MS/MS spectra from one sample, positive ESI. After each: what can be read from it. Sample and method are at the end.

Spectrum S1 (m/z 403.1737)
[93.070,4][C7H9+] [183.117,4][C14H15+] [197.132,4][C15H17+] [209.133,4][C16H17+] [241.123,4][C16H17O2+] [297.149,5][C19H21O3+] [297.185,5] [311.165,5][C20H23O3+ (loss of H5NaO4)] [321.186,4] [339.159,6] [339.196,5] [343.155,5][C20H23O5+ (loss of H5NaO2)] [357.207,6] [367.191,4] [371.148,4] [385.160,13] [385.202,7] [403.174,100][C20H28NaO7+ precursor]
-> Ion formula probably C20H28NaO7+. A better scan would help confirm this. Estimated probability 0.82. tR 431 s.

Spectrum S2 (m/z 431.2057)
[105.069,9][C8H9+] [119.086,7][C9H11+] [121.101,9][C9H13+] [133.101,8][C10H13+] [161.096,8][C11H13O+] [183.117,8][C14H15+] [187.112,8][C13H15O+] [215.108,7][C14H15O2+] [279.138,9][C19H19O2+] [349.217,7] [367.191,12][C23H27O4+ (loss of CH2O2 + H2O)] [385.203,8] [387.178,9] [395.226,7] [399.140,8] [413.155,12] [413.197,11][C24H29O6+ (loss of H2O)] [431.207,100][C24H31O7+ precursor]
-> Ion formula probably C24H31O7+. Estimated probability 0.78. tR 453 s.

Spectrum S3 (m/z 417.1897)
[95.049,7][C6H7O+] [105.070,6][C8H9+] [107.086,6][C8H11+] [109.101,5][C8H13+] [133.101,6][C10H13+] [157.101,6][C12H13+] [169.101,5][C13H13+] [187.112,5][C13H15O+] [197.133,6][C15H17+] [307.170,5][C21H23O2+] [335.162,5] [353.174,10][C22H25O4+ (loss of CH2O2 + H2O)] [353.212,5] [355.191,5][C22H27O4+ (loss of CH2O3)] [371.185,8][C22H27O5+ (loss of CH2O2)] [385.164,6][C22H25O6+ (loss of CH4O)] [399.179,13] [417.189,100][C23H29O7+ precursor]
-> Ion formula probably C23H29O7+. Estimated probability 0.58. tR 440 s.

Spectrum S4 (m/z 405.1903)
[135.080,10][C9H11O+] [147.081,11][C10H11O+] [157.101,12][C12H13+] [159.117,10][C12H15+] [187.112,10][C13H15O+] [197.133,10][C15H17+] [211.112,10][C15H15O+] [225.128,10][C16H17O+] [281.154,12][C19H21O2+] [313.180,14][C20H25O3+ (loss of C2H4O4)] [323.165,14][C21H23O3+ (loss of CH6O4)] [327.159,12][C20H23O4+ (loss of C2H6O3)] [341.175,20][C21H25O4+ (loss of CH2O2 + H2O)] [345.169,12][C20H25O5+ (loss of C2H4O2)] [359.185,14][C21H27O5+ (loss of CH2O2)] [369.167,16] [387.179,25][C22H27O6+ (loss of H2O)] [405.190,100][C22H29O7+ precursor]
-> Ion C22H29O7+, likely [M+H]+ of C22H28O7; structure open. Estimated probability 0.82. tR 419 s.

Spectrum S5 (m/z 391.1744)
[149.023,100][C8H5O3+] [167.034,11][C8H7O4+] [373.160,4] [373.206,4] [391.173,24][C21H27O7+ precursor]
-> Ion C21H27O7+, likely [M+H]+ of C21H26O7; structure open. Estimated probability 0.82. tR 455 s.

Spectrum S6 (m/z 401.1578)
[81.070,4][C6H9+] [107.086,5][C8H11+] [119.086,5][C9H11+] [145.102,5][C11H13+] [157.102,5][C12H13+] [159.080,5][C11H11O+] [159.117,4][C12H15+] [171.117,4][C13H15+] [197.132,5][C15H17+] [211.112,5][C15H15O+] [309.148,5][C20H21O3+ (loss of H5NaO4)] [337.179,7] [355.153,5] [355.191,6] [360.187,4] [383.148,7] [383.189,10] [401.157,100][C20H26NaO7+ precursor]
-> Ion formula probably C20H26NaO7+. A better scan would help confirm this. Estimated probability 0.87. tR 429 s.

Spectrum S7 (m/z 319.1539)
[119.085,20][C9H11+] [157.101,19][C12H13+] [159.117,20][C12H15+] [171.117,33][C13H15+] [185.133,23][C14H17+] [199.112,19][C14H15O+] [213.127,22][C15H17O+] [227.143,20][C16H19O+ (loss of C2H4O4)] [231.139,20][C15H19O2+ (loss of C3H4O3)] [241.123,19][C16H17O2+ (loss of C2H6O3)] [255.138,26][C17H19O2+ (loss of CH2O2 + H2O)] [259.132,19][C16H19O3+ (loss of C2H4O2)] [273.149,39][C17H21O3+ (loss of CH2O2)] [273.185,28] [283.170,33] [301.144,49][C18H21O4+ (loss of H2O)] [301.180,54] [319.154,100][C18H23O5+ precursor]
-> The ion is C18H23O5+. Estimated probability 1.00. tR 455 s.

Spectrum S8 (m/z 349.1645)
[107.086,20][C8H11+] [119.085,20][C9H11+] [121.101,20][C9H13+] [145.101,20][C11H13+] [157.102,19][C12H13+] [159.117,20][C12H15+] [225.127,21][C16H17O+] [243.138,27][C16H19O2+] [257.154,26][C17H21O2+ (loss of C2H4O4)] [271.133,24][C17H19O3+ (loss of C2H6O3)] [285.149,37][C18H21O3+ (loss of CH2O2 + H2O)] [285.185,26] [303.159,40][C18H23O4+ (loss of CH2O2)] [313.143,19][C19H21O4+ (loss of 2 H2O)] [313.180,28] [331.154,44][C19H23O5+ (loss of H2O)] [331.191,39] [349.163,100][C19H25O6+ precursor]
-> Ion C19H25O6+, likely [M+H]+ of C19H24O6; structure open. Estimated probability 0.89. tR 452 s.

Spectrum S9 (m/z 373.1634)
[105.070,5][C8H9+] [107.086,4][C8H11+] [121.101,4][C9H13+] [145.101,4][C11H13+] [171.117,4][C13H15+] [183.117,4][C14H15+] [187.112,4][C13H15O+] [225.128,5][C16H17O+] [267.139,5][C18H19O2+] [281.154,4][C19H21O2+ (loss of H5NaO4)] [309.149,4] [309.184,5] [311.163,3][C18H24NaO3+ (loss of CH2O3)] [327.159,8] [327.196,5] [355.152,10][C19H24NaO5+ (loss of H2O)] [355.191,7] [373.163,100][C19H26NaO6+ precursor]
-> Ion formula probably C19H26NaO6+. This ion alone may not settle the call. Estimated probability 0.72. tR 428 s.

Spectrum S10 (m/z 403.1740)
[107.085,5][C8H11+] [121.101,6][C9H13+] [145.102,5][C11H13+] [159.117,5][C12H15+] [279.175,5][C20H23O+] [283.169,5][C19H23O2+] [293.153,5][C20H21O2+] [311.165,5][C20H23O3+ (loss of C2H4O4)] [325.143,5][C20H21O4+ (loss of C2H6O3)] [339.158,6] [339.195,8] [357.169,6] [357.207,6] [367.152,5] [367.191,7] [385.161,9] [385.203,11] [403.173,100][C22H27O7+ precursor]
-> Ion formula probably C22H27O7+. A better scan would help confirm this. Estimated probability 0.85. tR 454 s.

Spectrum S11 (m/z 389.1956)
[119.085,13][C9H11+] [133.101,10][C10H13+] [157.101,11][C12H13+] [171.117,10][C13H15+] [185.096,10][C13H13O+] [255.138,11][C17H19O2+] [269.154,11][C18H21O2+] [297.148,12][C19H21O3+ (loss of C3H8O3)] [297.185,12][C20H25O2+ (loss of C2H4O4)] [307.169,11][C21H23O2+ (loss of CH6O4)] [311.165,14][C20H23O3+ (loss of C2H6O3)] [325.180,20][C21H25O3+ (loss of CH2O2 + H2O)] [343.154,18][C20H23O5+ (loss of C2H6O)] [343.191,24][C21H27O4+ (loss of CH2O2)] [353.175,21][C22H25O4+ (loss of 2 H2O)] [371.146,22] [371.189,28] [389.196,100][C22H29O6+ precursor]
-> Ion C22H29O6+, likely [M+H]+ of C22H28O6; structure open. Estimated probability 0.75. tR 425 s.

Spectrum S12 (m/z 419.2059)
[105.070,24][C8H9+] [107.086,32][C8H11+] [119.086,25][C9H11+] [147.081,22][C10H11O+] [159.117,22][C12H15+] [173.096,28][C12H13O+] [295.169,25][C20H23O2+] [309.148,22][C20H21O3+] [309.185,25][C21H25O2+] [313.144,24][C19H21O4+] [355.191,39][C22H27O4+ (loss of CH2O2 + H2O)] [373.202,25][C22H29O5+ (loss of CH2O2)] [375.178,22] [383.185,41][C23H27O5+ (loss of 2 H2O)] [387.139,32] [401.149,46] [401.203,49] [419.211,100][C23H31O7+ precursor]
-> The ion is C23H31O7+. Estimated probability 0.93. tR 423 s.

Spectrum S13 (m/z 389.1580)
[109.065,5][C7H9O+] [157.101,5][C12H13+] [171.117,5][C13H15+] [195.117,6][C15H15+] [197.133,5][C15H17+] [209.133,5][C16H17+] [227.107,5][C15H15O2+] [283.169,6] [297.185,5] [325.180,10] [329.139,5][C19H21O5+ (loss of H5NaO2)] [343.157,7] [343.186,7] [345.169,5] [353.176,8] [371.149,11] [371.187,17] [389.157,100][C19H26NaO7+ precursor]
-> Ion formula probably C19H26NaO7+. Estimated probability 0.67. tR 416 s.

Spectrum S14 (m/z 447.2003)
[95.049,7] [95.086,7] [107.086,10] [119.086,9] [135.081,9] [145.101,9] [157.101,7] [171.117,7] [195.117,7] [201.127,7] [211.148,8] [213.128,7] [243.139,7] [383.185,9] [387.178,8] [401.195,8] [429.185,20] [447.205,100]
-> Mass differences fit CH2O2 to 401.195, CH2O2 + H2O to 383.185. Low-mass fragments fit 171.117 C13H15+, 157.101 C12H13+, 145.101 C11H13+, 135.081 C9H11O+, 119.086 C9H11+, 107.086 C8H11+, 95.086 C7H11+, 95.049 C6H7O+. tR 451 s.

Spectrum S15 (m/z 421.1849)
[107.086,16][C8H11+] [119.086,12][C9H11+] [133.101,14][C10H13+] [171.117,12][C13H15+] [213.128,11][C15H17O+] [225.127,11][C16H17O+] [269.154,12][C18H21O2+] [315.159,13][C19H23O4+] [325.181,12][C21H25O3+ (loss of CH4O5)] [329.176,12][C20H25O4+ (loss of C2H4O4)] [343.154,12][C20H23O5+ (loss of C2H6O3)] [357.169,17][C21H25O5+ (loss of CH2O2 + H2O)] [359.185,12][C21H27O5+ (loss of CH2O3)] [385.163,14] [389.161,11] [403.169,18] [403.213,12] [421.185,100][C22H29O8+ precursor]
-> Ion formula probably C22H29O8+. Estimated probability 0.53. tR 456 s.

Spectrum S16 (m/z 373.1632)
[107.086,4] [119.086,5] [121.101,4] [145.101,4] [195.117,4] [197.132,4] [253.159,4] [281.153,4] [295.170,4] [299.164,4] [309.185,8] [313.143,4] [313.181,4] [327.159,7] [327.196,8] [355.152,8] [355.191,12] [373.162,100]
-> Mass differences fit H2O to 355.152, CH2O2 to 327.159, C2H4O2 to 313.143, C6H8O6 to 197.132. Low-mass fragments fit 145.101 C11H13+, 121.101 C9H13+, 119.086 C9H11+, 107.086 C8H11+. tR 459 s.

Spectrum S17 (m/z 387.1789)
[133.101,4][C10H13+] [157.101,5][C12H13+] [161.096,4][C11H13O+] [207.118,4][C16H15+] [239.143,5][C17H19O+] [253.123,4][C17H17O2+] [281.153,4][C19H21O2+] [295.169,4][C20H23O2+ (loss of C2H4O4)] [323.128,4][C20H19O4+ (loss of C2H8O2)] [323.164,4][C21H23O3+ (loss of CH2O2 + H2O)] [323.199,4] [341.175,9][C21H25O4+ (loss of CH2O2)] [341.212,4] [351.161,4] [351.198,4] [369.167,11] [369.208,5] [387.179,100][C22H27O6+ precursor]
-> Ion formula probably C22H27O6+. A better scan would help confirm this. Estimated probability 0.89. tR 429 s.

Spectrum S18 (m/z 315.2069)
[199.125,1] [200.131,6][C13H16N2+•] [213.141,2] [226.110,1] [227.155,7][C15H19N2+ (loss of C4H8O2)] [241.171,5][C16H21N2+ (loss of C3H6O2)] [242.178,11][C16H22N2+•] [244.121,2][C14H16N2O2+•] [259.145,19][C15H19N2O2+ (loss of C4H8)] [269.154,2][C18H21O2+ (loss of CH6N2)] [271.145,2][C16H19N2O2+ (loss of C3H8)] [297.149,1] [300.183,14][C18H24N2O2+•] [315.207,100][C19H27N2O2+ precursor]
-> Ion formula probably C19H27N2O2+. Estimated probability 0.52. tR 435 s.

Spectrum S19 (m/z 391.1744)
[149.023,100][C8H5O3+] [167.034,10][C8H7O4+] [267.138,4][C18H19O2+] [285.149,4][C18H21O3+] [327.159,6][C20H23O4+ (loss of CH2O2 + H2O)] [345.170,5][C20H25O5+ (loss of CH2O2)] [355.191,4] [373.163,9] [373.202,6] [391.173,36][C21H27O7+ precursor]
-> Ion C21H27O7+, likely [M+H]+ of C21H26O7; structure open. Estimated probability 0.82. tR 429 s.

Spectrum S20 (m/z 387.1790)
[107.085,5][C8H11+] [119.085,5][C9H11+] [123.080,4][C8H11O+] [161.096,4][C11H13O+] [183.117,4][C14H15+] [209.132,4][C16H17+] [247.146,4] [281.154,4][C19H21O2+] [295.169,5][C20H23O2+ (loss of C2H4O4)] [323.163,4] [323.199,4] [325.180,4][C21H25O3+ (loss of CH2O3)] [341.174,7][C21H25O4+ (loss of CH2O2)] [341.213,4] [351.196,4] [369.167,13] [369.207,6] [387.179,100][C22H27O6+ precursor]
-> The ion is C22H27O6+. A better scan would help confirm this. Estimated probability 0.93. tR 450 s.

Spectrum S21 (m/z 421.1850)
[95.085,15][C7H11+] [107.086,12][C8H11+] [133.102,17][C10H13+] [145.101,12][C11H13+] [161.096,11][C11H13O+] [183.117,11][C14H15+] [201.091,11][C13H13O2+] [297.149,14][C19H21O3+] [311.164,13][C20H23O3+] [329.175,12][C20H25O4+ (loss of C2H4O4)] [339.159,11][C21H23O4+ (loss of CH6O4)] [357.170,19][C21H25O5+ (loss of CH2O2 + H2O)] [357.205,15] [375.177,16] [385.160,18] [385.202,10] [403.170,22] [421.187,100][C22H29O8+ precursor]
-> Ion C22H29O8+, likely [M+H]+ of C22H28O8; structure open. Estimated probability 0.82. tR 429 s.

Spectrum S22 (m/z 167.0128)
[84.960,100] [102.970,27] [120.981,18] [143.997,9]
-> Likely inorganic or metal-containing ion. Estimated probability 0.80. tR 426 s.

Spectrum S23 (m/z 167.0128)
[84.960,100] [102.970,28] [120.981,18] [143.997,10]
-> Likely inorganic or metal-containing ion. Estimated probability 0.80. tR 457 s.

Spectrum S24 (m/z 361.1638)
[157.102,8][C12H13+] [171.117,8][C13H15+] [195.117,7][C15H15+] [213.127,7][C15H17O+] [255.138,9][C17H19O2+] [269.153,12][C18H21O2+ (loss of C2H4O4)] [283.133,9][C18H19O3+ (loss of C2H6O3)] [287.165,8][C18H23O3+ (loss of C2H2O3)] [297.149,14][C19H21O3+ (loss of CH2O2 + H2O)] [297.185,11] [301.144,7][C18H21O4+ (loss of C2H4O2)] [315.159,20][C19H23O4+ (loss of CH2O2)] [315.196,9] [325.143,8][C20H21O4+ (loss of 2 H2O)] [325.180,10] [343.153,21][C20H23O5+ (loss of H2O)] [343.191,16] [361.163,100][C20H25O6+ precursor]
-> Ion C20H25O6+, likely [M+H]+ of C20H24O6; structure open. Estimated probability 0.87. tR 456 s.

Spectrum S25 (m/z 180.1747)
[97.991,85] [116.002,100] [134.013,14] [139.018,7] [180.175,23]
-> The ion is C12H22N+. A better scan would help confirm this. Some main peaks are unassigned, so the spectrum may be mixed. tR 446 s.

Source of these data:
Source given for the study: environmental samples
MS platform: Q Exactive
Study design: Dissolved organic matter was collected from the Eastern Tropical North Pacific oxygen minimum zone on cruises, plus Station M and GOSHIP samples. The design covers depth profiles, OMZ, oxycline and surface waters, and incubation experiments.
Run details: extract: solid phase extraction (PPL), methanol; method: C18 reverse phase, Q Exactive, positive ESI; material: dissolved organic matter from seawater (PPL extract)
Study: Lab ETNP 2017 and 2018
Tags: DOM, marine metabolomes
Repository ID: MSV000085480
